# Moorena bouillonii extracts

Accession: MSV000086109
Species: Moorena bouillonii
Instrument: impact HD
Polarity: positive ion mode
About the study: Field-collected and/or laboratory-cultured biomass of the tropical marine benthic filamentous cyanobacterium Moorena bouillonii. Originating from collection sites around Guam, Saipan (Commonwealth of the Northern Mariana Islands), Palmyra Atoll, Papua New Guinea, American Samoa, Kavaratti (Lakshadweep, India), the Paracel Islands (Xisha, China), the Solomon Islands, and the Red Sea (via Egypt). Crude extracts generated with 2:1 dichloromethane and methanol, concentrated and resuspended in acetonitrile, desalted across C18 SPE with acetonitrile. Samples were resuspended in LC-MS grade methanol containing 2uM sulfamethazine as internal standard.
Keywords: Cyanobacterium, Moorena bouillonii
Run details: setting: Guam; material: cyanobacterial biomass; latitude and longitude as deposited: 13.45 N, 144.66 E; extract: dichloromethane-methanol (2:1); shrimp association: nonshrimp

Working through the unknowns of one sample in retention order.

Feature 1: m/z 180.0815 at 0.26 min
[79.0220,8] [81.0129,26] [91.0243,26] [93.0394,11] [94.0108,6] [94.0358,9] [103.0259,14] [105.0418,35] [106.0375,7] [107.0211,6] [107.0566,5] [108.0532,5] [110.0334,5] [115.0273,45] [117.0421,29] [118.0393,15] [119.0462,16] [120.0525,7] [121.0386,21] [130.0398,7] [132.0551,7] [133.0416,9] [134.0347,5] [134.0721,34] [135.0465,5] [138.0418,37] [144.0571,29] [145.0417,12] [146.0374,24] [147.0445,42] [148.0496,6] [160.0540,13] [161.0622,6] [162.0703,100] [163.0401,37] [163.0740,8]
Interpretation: Mass differences fit H2O to 162.0703.

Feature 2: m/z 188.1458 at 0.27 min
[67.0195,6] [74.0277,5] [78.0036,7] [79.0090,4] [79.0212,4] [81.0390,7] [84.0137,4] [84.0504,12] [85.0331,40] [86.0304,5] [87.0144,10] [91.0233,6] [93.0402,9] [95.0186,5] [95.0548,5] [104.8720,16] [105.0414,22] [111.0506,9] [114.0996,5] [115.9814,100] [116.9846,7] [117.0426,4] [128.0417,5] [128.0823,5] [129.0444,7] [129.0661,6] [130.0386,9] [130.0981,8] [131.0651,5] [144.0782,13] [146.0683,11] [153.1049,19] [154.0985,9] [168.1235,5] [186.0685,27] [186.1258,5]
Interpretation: Unknown.

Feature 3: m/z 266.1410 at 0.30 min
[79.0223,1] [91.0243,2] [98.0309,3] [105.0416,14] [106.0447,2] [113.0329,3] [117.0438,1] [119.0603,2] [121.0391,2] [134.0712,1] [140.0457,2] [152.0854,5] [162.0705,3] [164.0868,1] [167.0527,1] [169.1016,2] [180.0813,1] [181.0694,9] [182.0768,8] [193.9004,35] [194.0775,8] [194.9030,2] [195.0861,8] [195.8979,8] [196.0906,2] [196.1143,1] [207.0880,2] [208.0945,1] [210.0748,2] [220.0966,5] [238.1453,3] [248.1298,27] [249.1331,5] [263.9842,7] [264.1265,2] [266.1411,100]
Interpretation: Mass differences fit H2O to 248.1298.

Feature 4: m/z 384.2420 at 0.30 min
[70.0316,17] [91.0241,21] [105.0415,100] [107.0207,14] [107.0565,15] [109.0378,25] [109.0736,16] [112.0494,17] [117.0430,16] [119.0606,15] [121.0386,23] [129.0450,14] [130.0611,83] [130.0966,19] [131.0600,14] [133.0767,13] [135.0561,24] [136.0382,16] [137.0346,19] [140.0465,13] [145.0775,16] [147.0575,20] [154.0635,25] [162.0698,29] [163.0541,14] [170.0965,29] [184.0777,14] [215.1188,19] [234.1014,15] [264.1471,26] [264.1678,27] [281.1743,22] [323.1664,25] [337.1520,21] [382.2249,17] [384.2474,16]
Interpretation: Fragments with one fitting formula: 170.0965 C12H12N+, 131.0600 C8H7N2+, 129.0450 C8H5N2+, 119.0606 C7H7N2+.

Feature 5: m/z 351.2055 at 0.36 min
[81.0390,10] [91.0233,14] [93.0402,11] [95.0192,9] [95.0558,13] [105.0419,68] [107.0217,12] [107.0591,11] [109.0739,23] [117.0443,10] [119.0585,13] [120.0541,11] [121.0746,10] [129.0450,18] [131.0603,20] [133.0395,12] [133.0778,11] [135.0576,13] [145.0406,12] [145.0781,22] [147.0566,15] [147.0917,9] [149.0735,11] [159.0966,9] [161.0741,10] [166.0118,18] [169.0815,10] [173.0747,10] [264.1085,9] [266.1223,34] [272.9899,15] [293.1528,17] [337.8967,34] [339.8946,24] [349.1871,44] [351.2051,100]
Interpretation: Fragments with one fitting formula: 147.0917 C9H11N2+, 131.0603 C8H7N2+, 129.0450 C8H5N2+, 117.0443 C7H5N2+.

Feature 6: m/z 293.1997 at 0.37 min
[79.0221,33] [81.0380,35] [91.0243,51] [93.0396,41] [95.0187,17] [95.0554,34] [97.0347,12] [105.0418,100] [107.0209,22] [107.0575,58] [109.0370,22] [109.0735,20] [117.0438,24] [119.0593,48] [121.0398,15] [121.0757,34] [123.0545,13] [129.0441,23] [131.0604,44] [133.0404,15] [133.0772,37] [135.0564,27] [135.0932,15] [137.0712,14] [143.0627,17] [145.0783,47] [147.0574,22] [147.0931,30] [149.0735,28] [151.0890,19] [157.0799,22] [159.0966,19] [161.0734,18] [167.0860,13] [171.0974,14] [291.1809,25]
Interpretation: Fragments with one fitting formula: 131.0604 C8H7N2+, 121.0757 C7H9N2+.

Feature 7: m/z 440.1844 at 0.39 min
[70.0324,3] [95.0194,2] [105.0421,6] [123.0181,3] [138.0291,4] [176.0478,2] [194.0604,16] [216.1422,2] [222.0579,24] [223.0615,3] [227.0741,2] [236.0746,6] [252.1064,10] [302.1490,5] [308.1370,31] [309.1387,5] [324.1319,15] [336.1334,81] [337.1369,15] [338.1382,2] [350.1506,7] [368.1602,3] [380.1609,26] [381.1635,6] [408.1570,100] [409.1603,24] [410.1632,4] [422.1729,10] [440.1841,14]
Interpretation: Mass differences fit H2O to 422.1729, CH4O to 408.1570.

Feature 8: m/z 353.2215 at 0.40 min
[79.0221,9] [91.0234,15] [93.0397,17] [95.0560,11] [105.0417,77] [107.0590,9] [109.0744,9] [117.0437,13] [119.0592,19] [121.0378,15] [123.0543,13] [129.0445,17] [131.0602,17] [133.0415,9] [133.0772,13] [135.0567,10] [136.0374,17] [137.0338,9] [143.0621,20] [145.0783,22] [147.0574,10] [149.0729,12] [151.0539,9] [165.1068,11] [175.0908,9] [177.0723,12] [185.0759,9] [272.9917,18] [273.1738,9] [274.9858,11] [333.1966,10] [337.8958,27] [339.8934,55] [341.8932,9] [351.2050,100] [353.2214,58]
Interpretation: Reads as metal adduct ion.

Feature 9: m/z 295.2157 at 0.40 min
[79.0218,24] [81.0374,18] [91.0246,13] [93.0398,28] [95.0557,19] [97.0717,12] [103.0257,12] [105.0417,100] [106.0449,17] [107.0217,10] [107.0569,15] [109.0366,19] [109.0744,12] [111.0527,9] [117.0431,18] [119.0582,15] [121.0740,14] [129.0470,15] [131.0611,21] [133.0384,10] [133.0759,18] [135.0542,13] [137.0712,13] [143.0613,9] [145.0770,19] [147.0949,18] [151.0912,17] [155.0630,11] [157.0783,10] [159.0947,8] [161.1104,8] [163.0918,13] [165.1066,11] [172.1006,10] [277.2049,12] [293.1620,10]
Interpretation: Mass differences fit H2O to 277.2049. Fragments with one fitting formula: 133.0759 C8H9N2+.

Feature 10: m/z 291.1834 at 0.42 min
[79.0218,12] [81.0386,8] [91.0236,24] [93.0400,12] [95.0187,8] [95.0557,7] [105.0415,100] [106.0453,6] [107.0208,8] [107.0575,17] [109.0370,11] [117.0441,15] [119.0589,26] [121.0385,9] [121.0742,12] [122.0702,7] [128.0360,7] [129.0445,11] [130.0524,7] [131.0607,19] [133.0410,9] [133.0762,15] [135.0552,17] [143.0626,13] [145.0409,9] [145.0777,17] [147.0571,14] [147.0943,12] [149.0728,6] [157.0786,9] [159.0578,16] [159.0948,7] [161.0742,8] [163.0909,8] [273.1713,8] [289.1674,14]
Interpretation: Fragments with one fitting formula: 133.0762 C8H9N2+, 131.0607 C8H7N2+, 129.0445 C8H5N2+.

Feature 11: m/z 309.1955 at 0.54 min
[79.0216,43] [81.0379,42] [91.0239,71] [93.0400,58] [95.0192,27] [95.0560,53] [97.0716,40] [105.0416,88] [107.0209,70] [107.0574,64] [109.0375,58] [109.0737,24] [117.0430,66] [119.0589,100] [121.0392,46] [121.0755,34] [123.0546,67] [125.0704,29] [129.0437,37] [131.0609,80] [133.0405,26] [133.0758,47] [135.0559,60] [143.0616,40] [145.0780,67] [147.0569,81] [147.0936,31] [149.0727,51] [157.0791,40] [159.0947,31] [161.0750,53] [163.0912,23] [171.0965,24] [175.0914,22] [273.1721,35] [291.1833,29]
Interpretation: Mass differences fit H2O to 291.1833. Fragments with one fitting formula: 133.0758 C8H9N2+, 131.0609 C8H7N2+, 121.0755 C7H9N2+.

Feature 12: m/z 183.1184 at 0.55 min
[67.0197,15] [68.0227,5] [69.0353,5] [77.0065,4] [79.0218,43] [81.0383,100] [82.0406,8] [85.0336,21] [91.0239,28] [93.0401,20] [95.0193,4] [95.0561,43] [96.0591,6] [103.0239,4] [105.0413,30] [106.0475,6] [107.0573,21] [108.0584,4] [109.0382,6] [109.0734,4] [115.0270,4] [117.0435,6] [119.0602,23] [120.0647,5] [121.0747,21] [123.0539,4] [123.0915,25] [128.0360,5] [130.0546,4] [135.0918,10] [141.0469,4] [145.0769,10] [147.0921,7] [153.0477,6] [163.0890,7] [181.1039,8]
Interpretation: No confident match or formula.

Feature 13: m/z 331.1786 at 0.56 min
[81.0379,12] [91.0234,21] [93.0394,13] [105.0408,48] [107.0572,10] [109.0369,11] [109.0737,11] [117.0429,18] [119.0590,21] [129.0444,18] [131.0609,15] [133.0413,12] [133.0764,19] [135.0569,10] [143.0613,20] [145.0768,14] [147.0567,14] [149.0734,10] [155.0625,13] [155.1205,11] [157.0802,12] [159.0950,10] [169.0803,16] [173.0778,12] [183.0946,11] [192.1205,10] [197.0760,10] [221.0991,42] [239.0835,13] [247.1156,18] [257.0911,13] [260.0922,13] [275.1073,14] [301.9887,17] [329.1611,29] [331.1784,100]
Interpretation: Fragments with one fitting formula: 133.0764 C8H9N2+, 131.0609 C8H7N2+, 129.0444 C8H5N2+.

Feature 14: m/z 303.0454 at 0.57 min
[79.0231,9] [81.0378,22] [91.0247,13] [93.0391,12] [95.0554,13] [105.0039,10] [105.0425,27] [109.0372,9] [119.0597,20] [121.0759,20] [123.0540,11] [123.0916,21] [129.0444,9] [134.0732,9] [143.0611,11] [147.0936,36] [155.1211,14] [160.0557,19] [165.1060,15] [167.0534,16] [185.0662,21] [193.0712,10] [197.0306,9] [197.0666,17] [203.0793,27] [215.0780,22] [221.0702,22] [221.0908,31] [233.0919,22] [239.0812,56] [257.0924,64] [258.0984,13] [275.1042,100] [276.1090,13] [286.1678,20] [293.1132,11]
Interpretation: No annotation.

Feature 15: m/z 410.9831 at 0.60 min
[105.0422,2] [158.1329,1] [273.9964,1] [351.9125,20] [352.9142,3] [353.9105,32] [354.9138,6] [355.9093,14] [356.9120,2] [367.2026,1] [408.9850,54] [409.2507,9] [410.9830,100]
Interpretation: Reads as inorganic or metal-containing ion.
